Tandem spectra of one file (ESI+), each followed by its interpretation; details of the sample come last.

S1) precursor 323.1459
mz = 323.1463; int = 1000; annotation = C15H24NaO6+ (precursor)
mz = 265.1042; int = 196; annotation = C12H18NaO5+ (loss of C3H6O)
mz = 235.1308; int = 121; annotation = C12H20NaO3+ (loss of C3H4O3)
mz = 209.0789; int = 65; annotation = C9H14NaO4+
mz = 179.0676; int = 58; annotation = C8H12NaO3+
mz = 173.8015; int = 61
mz = 161.0974; int = 56
mz = 156.1384; int = 184
mz = 123.0418; int = 99; annotation = C5H8NaO2+
mz = 66.9297; int = 47
mz = 66.9038; int = 48
mz = 57.0729; int = 66
mz = 57.0704; int = 349; annotation = C4H9+
ID: Tentative composition C15H24NaO6+. Confidence 0.73. RT = 441 s

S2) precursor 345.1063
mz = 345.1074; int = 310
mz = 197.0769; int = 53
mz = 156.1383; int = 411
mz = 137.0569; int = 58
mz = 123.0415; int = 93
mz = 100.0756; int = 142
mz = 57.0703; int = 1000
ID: Low-mass fragments fit 100.0756 C5H10NO+, 57.0703 C4H9+. No confident formula. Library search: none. RT = 441 s

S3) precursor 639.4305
mz = 362.3561; int = 78
mz = 327.2289; int = 205
mz = 299.2318; int = 178; annotation = C16H31N2O3+
mz = 228.1591; int = 159; annotation = C12H22NO3+
mz = 207.9961; int = 71
mz = 206.8266; int = 72
mz = 100.1119; int = 1000; annotation = C6H14N+
mz = 86.0965; int = 243; annotation = C5H12N+
mz = 72.0812; int = 66; annotation = C4H10N+
mz = 53.9811; int = 63
ID: C33H59N4O8+; most likely C33H58N4O8 as [M+H]+. No structure assigned. Likely class: Peptidomimetics. This scan alone may not settle the call. Confidence 0.81. RT = 442 s.
Structure candidates for C33H58N4O8 [M+H]+, most likely first: Sporidesmolide-I, CC(C)CC1N=C(O)C(C(C)C)N=C(O)C(C(C)C)OC(=O)C(CC(C)C)N(C)C(=O)C(C(C)C)N=C(O)C(C(C)C)OC1=O, p=27%; CC(C)CC1NC(=O)C(C(C)C)NC(=O)CC(C)COC(=O)C(CC(C)C)N(C)C(=O)C(C(C)C)NC(=O)C(C(C)C)OC1=O, p=12%; something else, p=61%

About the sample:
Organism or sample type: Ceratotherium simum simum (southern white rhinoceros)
Mass spectrometer: Q Exactive
Sex: male
Method: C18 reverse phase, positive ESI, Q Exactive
Material: feces
Health: healthy
Extract: methanol-water (1:1)
Data set: SD Zoo - Rhino fecal samples 2019
Keywords: Rhino, fecal
Repository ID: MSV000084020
